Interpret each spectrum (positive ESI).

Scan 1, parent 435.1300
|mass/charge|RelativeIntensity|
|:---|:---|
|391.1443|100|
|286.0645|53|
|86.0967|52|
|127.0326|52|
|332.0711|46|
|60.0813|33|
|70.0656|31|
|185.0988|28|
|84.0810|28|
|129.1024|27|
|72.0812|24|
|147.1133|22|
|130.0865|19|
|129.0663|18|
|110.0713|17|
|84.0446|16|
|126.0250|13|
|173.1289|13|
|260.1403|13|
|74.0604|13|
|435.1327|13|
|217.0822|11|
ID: By mass alone: 173.1289 C8H17N2O2+, 147.1133 C6H15N2O2+, 130.0865 C6H12NO2+, 129.1024 C6H13N2O+, 129.0663 C5H9N2O2+, 110.0713 C5H8N3+, 86.0967 C5H12N+, 84.0810 C5H10N+, 84.0446 C4H6NO+, 74.0604 C3H8NO+, 72.0812 C4H10N+, 70.0656 C4H8N+, 60.0813 C3H10N+. Possible markers: 110.0713 (histidine immonium), 86.0967 (leucine or isoleucine immonium), 84.0810 (lysine or pipecolate immonium). No confident formula. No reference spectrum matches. It comes off at 0.5 min.

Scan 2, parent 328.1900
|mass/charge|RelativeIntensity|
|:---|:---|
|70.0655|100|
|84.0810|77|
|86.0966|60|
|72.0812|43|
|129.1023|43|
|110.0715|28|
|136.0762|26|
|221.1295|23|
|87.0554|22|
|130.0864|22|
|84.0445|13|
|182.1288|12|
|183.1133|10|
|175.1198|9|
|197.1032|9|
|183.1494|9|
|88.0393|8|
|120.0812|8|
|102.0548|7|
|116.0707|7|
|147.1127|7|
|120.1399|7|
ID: By mass alone: 147.1127 C6H15N2O2+, 136.0762 C8H10NO+, 130.0864 C6H12NO2+, 129.1023 C6H13N2O+, 120.0812 C8H10N+, 116.0707 C5H10NO2+, 110.0715 C5H8N3+, 102.0548 C4H8NO2+, 88.0393 C3H6NO2+, 87.0554 C3H7N2O+, 86.0966 C5H12N+, 84.0810 C5H10N+, 84.0445 C4H6NO+, 72.0812 C4H10N+, 70.0655 C4H8N+. Possible markers: 136.0762 (tyrosine immonium), 110.0715 (histidine immonium), 86.0966 (leucine or isoleucine immonium). Ranked ion formulas (unconfirmed): C14H27N5O2P+, score 0.27; C20H26NO3+, score 0.08. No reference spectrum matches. It comes off at 0.7 min.

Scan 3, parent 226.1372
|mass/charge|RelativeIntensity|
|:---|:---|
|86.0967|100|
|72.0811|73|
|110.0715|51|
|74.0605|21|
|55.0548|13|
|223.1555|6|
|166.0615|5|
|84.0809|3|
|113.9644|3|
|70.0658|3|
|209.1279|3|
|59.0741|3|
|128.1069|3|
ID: Ranked ion formulas (unconfirmed): C11H20N3S+, score 0.85. Top candidate: [M+H]+ of C11H19N3S. Under C11H20N3S+: assigned ions: 110.0715 C5H8N3+, 86.0967 C5H12N+, 72.0811 C4H10N+, 55.0548 C4H7+. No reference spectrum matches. It comes off at 1.0 min.

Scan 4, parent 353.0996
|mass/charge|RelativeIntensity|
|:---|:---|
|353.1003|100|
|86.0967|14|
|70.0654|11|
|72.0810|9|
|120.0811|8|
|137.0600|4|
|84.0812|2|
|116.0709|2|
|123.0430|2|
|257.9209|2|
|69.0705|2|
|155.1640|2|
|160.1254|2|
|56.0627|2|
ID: By mass alone: 120.0811 C8H10N+, 116.0709 C5H10NO2+, 86.0967 C5H12N+, 84.0812 C5H10N+, 72.0810 C4H10N+, 70.0654 C4H8N+, 69.0705 C5H9+. Possible markers: 120.0811 (phenylalanine immonium), 86.0967 (leucine or isoleucine immonium), 84.0812 (lysine or pipecolate immonium). No confident formula. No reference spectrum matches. It comes off at 3.4 min.

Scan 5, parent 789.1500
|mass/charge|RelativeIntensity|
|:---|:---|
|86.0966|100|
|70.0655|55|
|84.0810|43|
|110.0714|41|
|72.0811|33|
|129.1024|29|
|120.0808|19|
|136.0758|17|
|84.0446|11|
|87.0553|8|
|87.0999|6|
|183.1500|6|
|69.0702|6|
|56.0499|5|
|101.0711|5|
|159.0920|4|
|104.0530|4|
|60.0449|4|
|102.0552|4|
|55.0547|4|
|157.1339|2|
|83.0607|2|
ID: By mass alone: 136.0758 C8H10NO+, 129.1024 C6H13N2O+, 120.0808 C8H10N+, 110.0714 C5H8N3+, 87.0553 C3H7N2O+, 86.0966 C5H12N+, 84.0810 C5H10N+, 84.0446 C4H6NO+, 72.0811 C4H10N+, 70.0655 C4H8N+, 69.0702 C5H9+, 56.0499 C3H6N+. Possible markers: 136.0758 (tyrosine immonium), 120.0808 (phenylalanine immonium), 110.0714 (histidine immonium). No confident formula. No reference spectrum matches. It comes off at 4.3 min.

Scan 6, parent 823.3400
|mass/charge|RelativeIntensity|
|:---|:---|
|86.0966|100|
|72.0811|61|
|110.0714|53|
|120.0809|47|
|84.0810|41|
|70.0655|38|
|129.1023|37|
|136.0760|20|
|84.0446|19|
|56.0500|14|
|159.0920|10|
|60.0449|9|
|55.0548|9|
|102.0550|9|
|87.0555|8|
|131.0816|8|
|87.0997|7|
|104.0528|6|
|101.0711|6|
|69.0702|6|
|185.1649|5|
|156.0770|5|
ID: By mass alone: 159.0920 C10H11N2+, 156.0770 C6H10N3O2+, 136.0760 C8H10NO+, 131.0816 C5H11N2O2+, 129.1023 C6H13N2O+, 120.0809 C8H10N+, 110.0714 C5H8N3+, 102.0550 C4H8NO2+, 101.0711 C4H9N2O+, 87.0555 C3H7N2O+, 86.0966 C5H12N+, 84.0810 C5H10N+, 84.0446 C4H6NO+, 72.0811 C4H10N+, 70.0655 C4H8N+, 69.0702 C5H9+, 60.0449 C2H6NO+, 56.0500 C3H6N+, 55.0548 C4H7+. Possible markers: 136.0760 (tyrosine immonium), 120.0809 (phenylalanine immonium), 110.0714 (histidine immonium). No confident formula. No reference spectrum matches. It comes off at 4.7 min.

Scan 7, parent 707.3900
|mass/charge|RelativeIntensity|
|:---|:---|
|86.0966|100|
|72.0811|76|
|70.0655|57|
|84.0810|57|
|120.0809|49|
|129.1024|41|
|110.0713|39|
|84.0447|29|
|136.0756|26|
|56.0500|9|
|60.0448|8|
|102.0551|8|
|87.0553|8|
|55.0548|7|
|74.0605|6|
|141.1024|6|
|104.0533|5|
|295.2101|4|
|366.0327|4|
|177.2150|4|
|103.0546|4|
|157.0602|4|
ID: By mass alone: 141.1024 C7H13N2O+, 129.1024 C6H13N2O+, 120.0809 C8H10N+, 110.0713 C5H8N3+, 102.0551 C4H8NO2+, 87.0553 C3H7N2O+, 86.0966 C5H12N+, 84.0810 C5H10N+, 84.0447 C4H6NO+, 74.0605 C3H8NO+, 72.0811 C4H10N+, 70.0655 C4H8N+, 60.0448 C2H6NO+, 56.0500 C3H6N+, 55.0548 C4H7+. Possible markers: 120.0809 (phenylalanine immonium), 110.0713 (histidine immonium), 86.0966 (leucine or isoleucine immonium). No confident formula. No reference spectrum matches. It comes off at 5.0 min.

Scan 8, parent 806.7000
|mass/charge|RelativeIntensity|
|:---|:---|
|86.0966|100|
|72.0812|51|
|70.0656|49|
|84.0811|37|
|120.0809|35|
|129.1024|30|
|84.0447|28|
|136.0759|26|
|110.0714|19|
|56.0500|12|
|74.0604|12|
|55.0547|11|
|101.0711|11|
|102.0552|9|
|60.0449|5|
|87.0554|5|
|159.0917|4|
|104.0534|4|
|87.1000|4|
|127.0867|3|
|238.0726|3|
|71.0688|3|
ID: By mass alone: 136.0759 C8H10NO+, 129.1024 C6H13N2O+, 120.0809 C8H10N+, 110.0714 C5H8N3+, 102.0552 C4H8NO2+, 101.0711 C4H9N2O+, 86.0966 C5H12N+, 84.0811 C5H10N+, 84.0447 C4H6NO+, 74.0604 C3H8NO+, 72.0812 C4H10N+, 70.0656 C4H8N+, 60.0449 C2H6NO+, 56.0500 C3H6N+, 55.0547 C4H7+. Possible markers: 136.0759 (tyrosine immonium), 120.0809 (phenylalanine immonium), 110.0714 (histidine immonium). No confident formula. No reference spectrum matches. It comes off at 5.0 min.

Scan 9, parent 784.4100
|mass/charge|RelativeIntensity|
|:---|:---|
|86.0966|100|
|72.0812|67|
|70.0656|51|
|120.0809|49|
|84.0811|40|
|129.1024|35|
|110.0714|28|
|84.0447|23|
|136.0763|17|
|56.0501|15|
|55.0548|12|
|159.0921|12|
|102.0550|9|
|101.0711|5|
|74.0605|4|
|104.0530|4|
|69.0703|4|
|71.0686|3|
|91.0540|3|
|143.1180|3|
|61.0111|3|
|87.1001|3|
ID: By mass alone: 159.0921 C10H11N2+, 136.0763 C8H10NO+, 129.1024 C6H13N2O+, 120.0809 C8H10N+, 110.0714 C5H8N3+, 102.0550 C4H8NO2+, 101.0711 C4H9N2O+, 86.0966 C5H12N+, 84.0811 C5H10N+, 84.0447 C4H6NO+, 72.0812 C4H10N+, 70.0656 C4H8N+, 56.0501 C3H6N+, 55.0548 C4H7+. Possible markers: 136.0763 (tyrosine immonium), 120.0809 (phenylalanine immonium), 110.0714 (histidine immonium). No confident formula. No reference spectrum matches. It comes off at 5.0 min.

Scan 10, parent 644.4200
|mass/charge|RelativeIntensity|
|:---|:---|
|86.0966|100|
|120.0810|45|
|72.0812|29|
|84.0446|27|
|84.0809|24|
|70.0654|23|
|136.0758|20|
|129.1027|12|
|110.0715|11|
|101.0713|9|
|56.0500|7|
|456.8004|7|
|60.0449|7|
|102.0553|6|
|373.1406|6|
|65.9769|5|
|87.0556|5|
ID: By mass alone: 136.0758 C8H10NO+, 129.1027 C6H13N2O+, 120.0810 C8H10N+, 110.0715 C5H8N3+, 102.0553 C4H8NO2+, 101.0713 C4H9N2O+, 86.0966 C5H12N+, 84.0809 C5H10N+, 84.0446 C4H6NO+, 72.0812 C4H10N+, 70.0654 C4H8N+, 60.0449 C2H6NO+, 56.0500 C3H6N+. Possible markers: 136.0758 (tyrosine immonium), 120.0810 (phenylalanine immonium), 86.0966 (leucine or isoleucine immonium). No confident formula. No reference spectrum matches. It comes off at 5.3 min.

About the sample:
Species: Mus musculus
MS platform: Q Exactive
Extract: methanol-water (1:1)
Method: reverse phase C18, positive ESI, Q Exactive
Dataset: ABX 3D Mouse Plates 1-16
Keywords: 3DMouse
Accession: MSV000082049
